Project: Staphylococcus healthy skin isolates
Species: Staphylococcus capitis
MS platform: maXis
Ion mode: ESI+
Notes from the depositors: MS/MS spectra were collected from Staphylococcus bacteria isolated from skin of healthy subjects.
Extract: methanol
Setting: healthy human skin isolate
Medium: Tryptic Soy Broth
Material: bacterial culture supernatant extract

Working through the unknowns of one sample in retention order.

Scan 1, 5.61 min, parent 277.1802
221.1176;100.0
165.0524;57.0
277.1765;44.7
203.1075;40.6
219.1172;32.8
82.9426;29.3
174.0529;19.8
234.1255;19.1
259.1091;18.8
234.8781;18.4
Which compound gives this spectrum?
Best ion formula, uncertain: C17H25O3+. This scan alone may not settle the call. Estimated probability 0.76.
Candidates for C17H24O3 [M+H]+, with the chance of each: COc1cc(CC=C(C)C)c(O)c2c1CCC(C)(C)O2 0.10 | COc1cc(O)c(C=CC(C)C)c(O)c1CC=C(C)C 0.04 | CCCCC(=O)c1c(O)cc(O)c(CC=C(C)C)c1C 0.03 | none of these 0.83
Peaks: 277.1765 = precursor | 221.1176 = C13H17O3+ (C4H8 lost) | 203.1075 = C13H15O2+ (C4H10O lost) | 165.0524 = C9H9O3+ (C8H16 lost)

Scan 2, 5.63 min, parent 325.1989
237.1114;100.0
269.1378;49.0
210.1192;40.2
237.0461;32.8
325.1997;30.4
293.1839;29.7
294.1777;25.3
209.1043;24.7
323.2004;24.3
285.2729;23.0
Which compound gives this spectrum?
Best ion formula, uncertain: C18H29O5+. This scan alone may not settle the call. Some main peaks are unassigned, so the spectrum may be mixed.

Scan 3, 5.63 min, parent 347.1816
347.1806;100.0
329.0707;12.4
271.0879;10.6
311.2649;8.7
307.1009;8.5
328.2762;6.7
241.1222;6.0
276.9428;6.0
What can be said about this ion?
Best ion formula, uncertain: C18H28NaO5+. This ion alone may not settle the call.
